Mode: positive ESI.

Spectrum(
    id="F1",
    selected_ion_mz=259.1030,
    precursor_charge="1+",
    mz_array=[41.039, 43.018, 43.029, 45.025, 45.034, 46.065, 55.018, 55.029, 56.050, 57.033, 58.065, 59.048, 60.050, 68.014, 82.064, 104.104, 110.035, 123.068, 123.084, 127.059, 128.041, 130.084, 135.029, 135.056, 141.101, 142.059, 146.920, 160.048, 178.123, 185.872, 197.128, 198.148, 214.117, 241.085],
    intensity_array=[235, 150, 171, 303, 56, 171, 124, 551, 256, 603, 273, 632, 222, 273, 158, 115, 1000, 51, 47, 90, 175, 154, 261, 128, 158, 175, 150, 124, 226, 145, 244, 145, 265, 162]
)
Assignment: [M+H]+ of C9H14N4O5; best candidate, uncertain: Acadesine, NC(=O)c1ncn(C2OC(CO)C(O)C2O)c1N. Confidence 0.62. It comes off at 2.7 min. Energy setting: 20.
Peaks: 141.101 = C7H13N2O+; 110.035 = C4H4N3O+; 82.064 = C5H8N+; 59.048 = C3H7O+; 58.065 = C3H8N+; 57.033 = C3H5O+; 56.050 = C3H6N+; 55.029 = C2H3N2+; 55.018 = C3H3O+; 46.065 = C2H8N+; 43.018 = C2H3O+; 41.039 = C3H5+
Ranked candidates for C9H14N4O5 [M+H]+: Acadesine, NC(=O)c1ncn(C2OC(CO)C(O)C2O)c1N 0.62; not listed 0.38

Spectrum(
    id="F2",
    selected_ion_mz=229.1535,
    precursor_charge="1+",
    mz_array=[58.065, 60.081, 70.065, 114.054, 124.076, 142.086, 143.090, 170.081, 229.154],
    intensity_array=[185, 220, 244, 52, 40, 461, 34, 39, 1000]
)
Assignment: [M]+ of C11H21N2O3; best candidate, uncertain: Tmap, CC(C(=O)N1CCCC1C(=O)[O-])[N+](C)(C)C. Likely class: Carboxylic acids and derivatives. Confidence 0.70. It comes off at 2.8 min. Energy setting: 20.
Peaks: 229.154 = C11H21N2O3+ precursor; 170.081 = C8H12NO3+; 142.086 = C7H12NO2+; 124.076 = C7H10NO+; 114.054 = C5H8NO2+; 70.065 = C4H8N+; 60.081 = C3H10N+; 58.065 = C3H8N+
Ranked candidates for C11H20N2O3 [M]+: Tmap, CC(C(=O)N1CCCC1C(=O)[O-])[N+](C)(C)C 0.70; not listed 0.30

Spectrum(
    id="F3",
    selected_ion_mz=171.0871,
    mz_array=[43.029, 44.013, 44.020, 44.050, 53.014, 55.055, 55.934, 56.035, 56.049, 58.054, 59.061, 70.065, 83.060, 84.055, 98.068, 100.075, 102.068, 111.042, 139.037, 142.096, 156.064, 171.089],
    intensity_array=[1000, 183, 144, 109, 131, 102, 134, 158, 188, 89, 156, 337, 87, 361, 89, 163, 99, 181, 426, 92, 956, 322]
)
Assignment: Composition C6H11N4O2+; not identified further. This scan alone may not settle the call. Confidence 0.97. It comes off at 2.9 min. Energy setting: 20.
Peaks: 156.064 = C5H8N4O2+•; 139.037 = C5H5N3O2+•; 111.042 = C4H5N3O+•; 100.075 = C5H10NO+; 84.055 = C3H6N3+; 83.060 = C4H7N2+; 70.065 = C4H8N+; 59.061 = C2H7N2+; 56.049 = C3H6N+; 53.014 = C2HN2+; 44.013 = CH2NO+

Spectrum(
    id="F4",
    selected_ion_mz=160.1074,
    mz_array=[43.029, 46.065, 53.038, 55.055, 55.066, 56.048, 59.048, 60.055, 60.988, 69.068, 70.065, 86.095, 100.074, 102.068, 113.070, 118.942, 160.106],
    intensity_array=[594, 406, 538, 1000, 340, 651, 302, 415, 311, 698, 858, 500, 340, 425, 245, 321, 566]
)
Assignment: Ion formula probably C6H14N3O2+. Confidence 0.55. It comes off at 2.6 min. Energy setting: 20.
Peaks: 160.106 = C6H14N3O2+ precursor; 113.070 = C5H9N2O+; 70.065 = C4H8N+; 59.048 = C3H7O+; 56.048 = C3H6N+; 55.055 = C4H7+; 53.038 = C4H5+; 46.065 = C2H8N+

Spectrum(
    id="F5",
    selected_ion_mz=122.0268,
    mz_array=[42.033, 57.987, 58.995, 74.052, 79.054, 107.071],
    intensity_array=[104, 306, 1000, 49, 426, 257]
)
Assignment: [M+H]+ of C3H7NO2S; best candidate, uncertain: Cysteine, NC(CS)C(=O)O. Confidence 0.56. It comes off at 2.7 min. Energy setting: 20.
Peaks: 58.995 = C2H3S+; 42.033 = C2H4N+
Ranked candidates for C3H7NO2S [M+H]+: Cysteine, NC(CS)C(=O)O 0.56; not listed 0.44

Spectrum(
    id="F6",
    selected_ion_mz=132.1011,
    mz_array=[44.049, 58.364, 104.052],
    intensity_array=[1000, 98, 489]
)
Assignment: Ion C6H14NO2+, likely [M+H]+ of C6H13NO2; structure open. This scan alone may not settle the call. Confidence 0.73. It comes off at 3.0 min. Energy setting: 20.
Peaks: 44.049 = C2H6N+
Ranked candidates for C6H13NO2 [M+H]+: Leucine, CC(C)CC(N)C(=O)O 0.29; Isoleucine, CCC(C)C(N)C(=O)O 0.04; not listed 0.67

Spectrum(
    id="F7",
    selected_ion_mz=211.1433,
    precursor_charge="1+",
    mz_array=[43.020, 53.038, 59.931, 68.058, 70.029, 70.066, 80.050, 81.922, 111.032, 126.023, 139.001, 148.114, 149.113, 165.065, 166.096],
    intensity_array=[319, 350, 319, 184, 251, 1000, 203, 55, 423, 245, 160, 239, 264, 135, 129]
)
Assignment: Ion formula probably C11H19N2O2+. It comes off at 2.7 min. Energy setting: 20.

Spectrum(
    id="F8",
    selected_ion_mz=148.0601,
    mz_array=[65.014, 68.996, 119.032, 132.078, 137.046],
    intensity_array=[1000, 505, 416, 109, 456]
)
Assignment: Ion formula probably C5H10NO4+. This scan alone may not settle the call. Some main peaks are unassigned, so the spectrum may be mixed. It comes off at 2.7 min. Energy setting: 20.

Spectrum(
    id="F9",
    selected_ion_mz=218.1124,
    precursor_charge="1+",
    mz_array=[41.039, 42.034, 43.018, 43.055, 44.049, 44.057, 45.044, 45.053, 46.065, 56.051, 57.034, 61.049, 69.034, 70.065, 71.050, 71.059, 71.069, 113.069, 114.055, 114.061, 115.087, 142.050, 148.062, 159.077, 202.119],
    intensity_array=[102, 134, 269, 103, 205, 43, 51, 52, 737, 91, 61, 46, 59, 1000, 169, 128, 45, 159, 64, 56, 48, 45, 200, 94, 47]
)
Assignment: Likely Acetylcitrulline, CC(=O)NC(CCCNC(N)=O)C(=O)O (C8H15N3O4, [M+H]+). Confidence 0.71. It comes off at 2.6 min. Energy setting: 20.
Peaks: 148.062 = C8H8N2O+•; 142.050 = C6H8NO3+; 115.087 = C5H11N2O+; 114.055 = C5H8NO2+; 71.059 = C3H7N2+; 70.065 = C4H8N+; 69.034 = C4H5O+; 57.034 = C3H5O+; 46.065 = C2H8N+; 44.049 = C2H6N+; 43.055 = C3H7+; 43.018 = C2H3O+; 42.034 = C2H4N+; 41.039 = C3H5+
Ranked candidates for C8H15N3O4 [M+H]+: Acetylcitrulline, CC(=O)NC(CCCNC(N)=O)C(=O)O 0.71; not listed 0.29

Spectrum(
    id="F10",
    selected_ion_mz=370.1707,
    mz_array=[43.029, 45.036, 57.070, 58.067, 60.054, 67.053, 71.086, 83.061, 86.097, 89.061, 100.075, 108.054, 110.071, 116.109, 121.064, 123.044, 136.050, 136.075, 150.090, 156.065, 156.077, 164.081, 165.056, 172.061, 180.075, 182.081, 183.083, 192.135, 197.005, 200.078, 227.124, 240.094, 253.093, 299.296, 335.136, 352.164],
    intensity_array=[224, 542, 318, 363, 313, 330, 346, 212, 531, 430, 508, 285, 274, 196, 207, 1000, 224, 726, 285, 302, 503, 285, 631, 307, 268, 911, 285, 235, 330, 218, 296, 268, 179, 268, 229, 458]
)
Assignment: Candidate ion formulas, none certain: C15H24N5O6+, score 0.32. Small ions: 172.061 C8H6N5+, 164.081 C8H10N3O+, 156.065 C7H10NO3+, 136.075 C8H10NO+, 123.044 C7H7O2+, 121.064 C8H9O+, 110.071 C5H8N3+, 100.075 C5H10NO+, 83.061 C4H7N2+, 57.070 C4H9+. Commonly read as 136.075 (tyrosine immonium), 110.071 (histidine immonium), though other structures fit. It comes off at 2.9 min. Energy setting: 20.

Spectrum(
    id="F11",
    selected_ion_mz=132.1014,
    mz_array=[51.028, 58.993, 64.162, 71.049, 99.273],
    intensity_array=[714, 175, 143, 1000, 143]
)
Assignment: Composition C6H14NO2+; not identified further. Some main peaks are unassigned, so the spectrum may be mixed. It comes off at 2.9 min. Energy setting: 20.

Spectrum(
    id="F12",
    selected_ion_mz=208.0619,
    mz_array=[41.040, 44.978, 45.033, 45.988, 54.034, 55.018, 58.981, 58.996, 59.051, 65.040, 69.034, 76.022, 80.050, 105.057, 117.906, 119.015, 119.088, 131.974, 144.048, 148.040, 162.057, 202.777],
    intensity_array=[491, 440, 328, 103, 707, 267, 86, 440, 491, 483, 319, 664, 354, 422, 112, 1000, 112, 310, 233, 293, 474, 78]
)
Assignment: Mass differences fit CH2O2 to 162.057, C2H4O2 to 148.040. Small ions: 54.034 C3H4N+. It comes off at 2.9 min. Energy setting: 20.

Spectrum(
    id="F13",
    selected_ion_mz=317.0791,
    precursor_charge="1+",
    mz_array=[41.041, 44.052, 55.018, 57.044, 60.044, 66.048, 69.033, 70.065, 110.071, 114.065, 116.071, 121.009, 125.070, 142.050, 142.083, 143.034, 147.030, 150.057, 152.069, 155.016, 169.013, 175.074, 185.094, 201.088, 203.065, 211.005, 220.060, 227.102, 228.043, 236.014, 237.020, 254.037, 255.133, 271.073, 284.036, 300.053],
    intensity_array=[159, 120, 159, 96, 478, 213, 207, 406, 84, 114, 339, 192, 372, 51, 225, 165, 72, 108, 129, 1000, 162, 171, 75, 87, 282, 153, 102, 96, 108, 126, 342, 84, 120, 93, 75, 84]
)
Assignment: Candidate ion formulas, none certain: C12H17N2O6S+, score 0.49. Small ions: 114.065 C4H8N3O+, 110.071 C5H8N3+, 70.065 C4H8N+, 69.033 C4H5O+, 60.044 C2H6NO+, 55.018 C3H3O+. Commonly read as 70.065 (proline immonium), though other structures fit. It comes off at 2.7 min. Energy setting: 20.

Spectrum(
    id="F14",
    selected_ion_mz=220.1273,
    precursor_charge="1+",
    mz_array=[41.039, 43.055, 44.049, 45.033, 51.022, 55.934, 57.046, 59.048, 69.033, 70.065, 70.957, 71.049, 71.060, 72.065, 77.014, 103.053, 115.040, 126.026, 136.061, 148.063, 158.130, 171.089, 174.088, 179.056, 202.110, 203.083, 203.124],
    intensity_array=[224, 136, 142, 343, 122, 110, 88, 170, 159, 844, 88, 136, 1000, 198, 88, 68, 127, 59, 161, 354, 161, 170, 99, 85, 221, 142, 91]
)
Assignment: Ion formula probably C8H18N3O4+. This ion alone may not settle the call. Confidence 0.67. It comes off at 3.0 min. Energy setting: 20.
Peaks: 148.063 = C8H8N2O+•; 71.060 = C3H7N2+; 71.049 = C4H7O+; 70.065 = C4H8N+; 69.033 = C4H5O+; 59.048 = C3H7O+; 51.022 = C4H3+; 45.033 = C2H5O+; 44.049 = C2H6N+; 43.055 = C3H7+; 41.039 = C3H5+

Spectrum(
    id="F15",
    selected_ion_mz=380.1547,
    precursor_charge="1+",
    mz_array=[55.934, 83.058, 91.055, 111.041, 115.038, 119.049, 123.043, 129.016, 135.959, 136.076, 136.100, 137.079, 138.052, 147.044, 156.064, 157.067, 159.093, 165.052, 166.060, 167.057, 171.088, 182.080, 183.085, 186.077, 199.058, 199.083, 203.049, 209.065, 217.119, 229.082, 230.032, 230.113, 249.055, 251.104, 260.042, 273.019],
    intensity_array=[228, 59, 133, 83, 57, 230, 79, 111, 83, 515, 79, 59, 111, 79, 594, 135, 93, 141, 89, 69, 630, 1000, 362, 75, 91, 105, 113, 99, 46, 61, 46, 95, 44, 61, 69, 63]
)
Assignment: Small ions: 166.060 C7H8N3O2+, 136.076 C8H10NO+, 123.043 C7H7O2+, 115.038 C5H7O3+. Commonly read as 136.076 (tyrosine immonium), though other structures fit. It comes off at 3.0 min. Energy setting: 20.

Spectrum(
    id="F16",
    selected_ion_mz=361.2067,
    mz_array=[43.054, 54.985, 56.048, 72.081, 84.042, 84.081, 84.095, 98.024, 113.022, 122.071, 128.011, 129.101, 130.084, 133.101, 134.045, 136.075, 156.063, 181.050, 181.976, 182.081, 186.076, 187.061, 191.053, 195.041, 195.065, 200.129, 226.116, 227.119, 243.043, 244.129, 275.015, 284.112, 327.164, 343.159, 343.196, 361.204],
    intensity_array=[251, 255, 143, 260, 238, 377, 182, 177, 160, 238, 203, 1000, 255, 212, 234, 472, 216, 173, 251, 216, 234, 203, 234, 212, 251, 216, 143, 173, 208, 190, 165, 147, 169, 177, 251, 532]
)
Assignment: Candidate ion formulas, none certain: C15H29N4O6+, score 0.24. Mass differences fit H2O to 343.196. Small ions: 136.075 C8H10NO+, 133.101 C10H13+, 113.022 C5H5O3+, 84.081 C5H10N+, 72.081 C4H10N+, 43.054 C3H7+. Commonly read as 136.075 (tyrosine immonium), 84.081 (lysine or pipecolate immonium), though other structures fit. It comes off at 3.0 min. Energy setting: 20.

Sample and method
Organism or sample type: Homo sapiens
Instrument: Bruker TIMS tof MS
Study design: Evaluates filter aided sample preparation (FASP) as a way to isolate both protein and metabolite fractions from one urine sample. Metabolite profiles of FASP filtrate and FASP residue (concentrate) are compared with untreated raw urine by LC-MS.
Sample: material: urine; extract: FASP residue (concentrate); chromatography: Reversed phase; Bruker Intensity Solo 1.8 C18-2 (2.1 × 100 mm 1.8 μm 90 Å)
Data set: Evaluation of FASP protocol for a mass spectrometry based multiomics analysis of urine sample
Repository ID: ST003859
